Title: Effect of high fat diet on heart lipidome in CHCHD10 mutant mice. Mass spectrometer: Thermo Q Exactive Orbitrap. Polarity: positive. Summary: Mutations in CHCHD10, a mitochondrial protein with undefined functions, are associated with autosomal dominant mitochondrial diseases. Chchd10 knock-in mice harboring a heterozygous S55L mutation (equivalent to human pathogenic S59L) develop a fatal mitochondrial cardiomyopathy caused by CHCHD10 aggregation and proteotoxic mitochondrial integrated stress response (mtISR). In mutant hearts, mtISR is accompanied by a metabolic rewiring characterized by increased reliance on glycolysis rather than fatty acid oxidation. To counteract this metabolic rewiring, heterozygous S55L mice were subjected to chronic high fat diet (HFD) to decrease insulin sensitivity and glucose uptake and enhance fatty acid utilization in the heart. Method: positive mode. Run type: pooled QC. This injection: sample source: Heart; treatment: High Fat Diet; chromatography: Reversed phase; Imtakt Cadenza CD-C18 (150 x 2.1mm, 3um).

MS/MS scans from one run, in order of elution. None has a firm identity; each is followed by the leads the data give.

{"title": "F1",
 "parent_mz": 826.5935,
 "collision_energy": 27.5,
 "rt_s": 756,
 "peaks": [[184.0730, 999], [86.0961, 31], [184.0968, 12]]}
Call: C46H85NO9P+; most likely C46H84NO9P as [M+H]+. No structure assigned. Confidence 0.76.

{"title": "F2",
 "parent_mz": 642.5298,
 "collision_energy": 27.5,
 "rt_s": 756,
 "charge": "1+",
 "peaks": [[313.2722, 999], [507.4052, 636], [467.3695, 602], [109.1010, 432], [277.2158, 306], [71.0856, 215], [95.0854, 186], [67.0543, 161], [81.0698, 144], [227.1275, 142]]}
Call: Tentative composition C37H72NO7+. Confidence 0.69.

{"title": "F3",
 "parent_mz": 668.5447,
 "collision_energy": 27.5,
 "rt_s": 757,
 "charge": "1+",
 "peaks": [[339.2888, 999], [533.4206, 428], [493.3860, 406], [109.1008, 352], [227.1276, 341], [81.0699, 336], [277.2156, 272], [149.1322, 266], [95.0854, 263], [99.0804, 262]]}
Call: Tentative composition C39H74NO7+.

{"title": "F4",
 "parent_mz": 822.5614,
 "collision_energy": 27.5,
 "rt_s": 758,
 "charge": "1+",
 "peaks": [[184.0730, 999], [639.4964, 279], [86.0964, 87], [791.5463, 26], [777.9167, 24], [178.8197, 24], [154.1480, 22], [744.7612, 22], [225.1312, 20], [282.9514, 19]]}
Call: Likely the lipid PC 38:6;O (C46H80NO9P, [M+H]+). Confidence 0.86.

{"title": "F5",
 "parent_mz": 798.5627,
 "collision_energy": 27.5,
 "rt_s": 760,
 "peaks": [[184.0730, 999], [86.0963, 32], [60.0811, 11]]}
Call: C44H81NO9P+; most likely C44H80NO9P as [M+H]+. No structure assigned. Confidence 0.87.

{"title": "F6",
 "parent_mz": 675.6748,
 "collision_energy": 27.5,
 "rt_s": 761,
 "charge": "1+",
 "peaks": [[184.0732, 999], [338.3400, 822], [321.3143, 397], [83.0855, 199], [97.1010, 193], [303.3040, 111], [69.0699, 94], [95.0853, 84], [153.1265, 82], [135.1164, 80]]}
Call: Possibly a dimer of the ion at 338.3400. By mass alone: 135.1164 C10H15+, 97.1010 C7H13+, 95.0853 C7H11+, 83.0855 C6H11+, 69.0699 C5H9+.

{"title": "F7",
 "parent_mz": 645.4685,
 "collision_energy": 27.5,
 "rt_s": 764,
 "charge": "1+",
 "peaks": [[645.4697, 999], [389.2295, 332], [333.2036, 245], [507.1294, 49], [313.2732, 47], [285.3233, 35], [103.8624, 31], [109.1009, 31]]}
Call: Tentative composition C37H66NaO7+. Confidence 0.56.

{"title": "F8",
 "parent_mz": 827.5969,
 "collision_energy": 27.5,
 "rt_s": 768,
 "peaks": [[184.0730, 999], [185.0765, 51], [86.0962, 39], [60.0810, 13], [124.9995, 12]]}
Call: Likely the lipid PC 38:4;O (C46H84NO9P, [M+H]+). The selected precursor is its M+1 isotope peak. Confidence 0.74.
